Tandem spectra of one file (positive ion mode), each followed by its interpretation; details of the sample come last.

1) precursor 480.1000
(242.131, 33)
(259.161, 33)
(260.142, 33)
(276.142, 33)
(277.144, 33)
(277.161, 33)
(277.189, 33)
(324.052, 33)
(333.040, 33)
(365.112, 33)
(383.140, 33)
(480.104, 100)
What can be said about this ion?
Likely folic acid, Nc1nc(=O)c2nc(CNc3ccc(C(=O)NC(CCC(=O)O)C(=O)O)cc3)cnc2[nH]1 (C19H19N7O6, [M+K]+). This ion alone may not settle the call. The spectrum may be mixed. Eluted at 7.2 min.
Peak formulas, by exact mass: m/z 277.144 C17H17N4+; m/z 365.112 C16H18KN6O2+ (loss of C3HNO4); m/z 480.104 C19H19KN7O6+ (precursor)

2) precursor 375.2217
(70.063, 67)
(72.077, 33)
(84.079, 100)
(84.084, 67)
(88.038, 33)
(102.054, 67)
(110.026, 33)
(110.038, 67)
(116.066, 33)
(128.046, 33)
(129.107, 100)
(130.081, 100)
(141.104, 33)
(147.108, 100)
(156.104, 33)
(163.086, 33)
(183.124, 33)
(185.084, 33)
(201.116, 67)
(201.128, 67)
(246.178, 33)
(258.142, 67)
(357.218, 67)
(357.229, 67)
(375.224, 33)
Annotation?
Best ion formula, uncertain: C16H31N4O6+. This spectrum alone may not be enough to confirm it. Eluted at 7.3 min.

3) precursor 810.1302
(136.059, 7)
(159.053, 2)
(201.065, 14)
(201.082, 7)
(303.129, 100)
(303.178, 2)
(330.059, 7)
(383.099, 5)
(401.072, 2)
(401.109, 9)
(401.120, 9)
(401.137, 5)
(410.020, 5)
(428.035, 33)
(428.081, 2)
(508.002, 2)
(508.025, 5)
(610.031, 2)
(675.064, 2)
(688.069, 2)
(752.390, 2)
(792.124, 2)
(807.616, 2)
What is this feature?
C23H39N7O17P3S+; most likely C23H38N7O17P3S as [M+H]+. No structure assigned. Eluted at 7.3 min.
Peak formulas, by exact mass: m/z 136.059 C4H10NO4+
Chance of each structure for C23H38N7O17P3S [M+H]+: Acetyl-CoA, CC(=O)SCCNC(=O)CCNC(=O)C(O)C(C)(C)COP(=O)(O)OP(=O)(O)OCC1OC(n2cnc3c(N)ncnc32)C(O)C1OP(=O)(O)O 0.15; CC(C)(COP(=O)(O)OP(=O)(O)OCC1OC(n2cnc3c(N)ncnc32)C(O)C1OP(=O)(O)O)C(O)C(=O)NCCC(=O)NCCSCC=O 0.09; CC(=O)SCCNC(=O)CCNC(=O)C(O)C(C)(C)COP(=O)(O)OP(=O)(O)OCC1OC(n2cnc3c(N)ncnc32)C(OP(=O)(O)O)C1O 0.08; not listed 0.68

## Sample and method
Organism or sample type: Homo sapiens
MS platform: ABI Sciex 6600 TripleTOF
Study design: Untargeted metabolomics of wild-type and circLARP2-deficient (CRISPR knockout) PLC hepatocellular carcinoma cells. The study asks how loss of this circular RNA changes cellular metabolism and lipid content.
Genotype: circLARP2 knockout
Material: Cultured cells
Strain: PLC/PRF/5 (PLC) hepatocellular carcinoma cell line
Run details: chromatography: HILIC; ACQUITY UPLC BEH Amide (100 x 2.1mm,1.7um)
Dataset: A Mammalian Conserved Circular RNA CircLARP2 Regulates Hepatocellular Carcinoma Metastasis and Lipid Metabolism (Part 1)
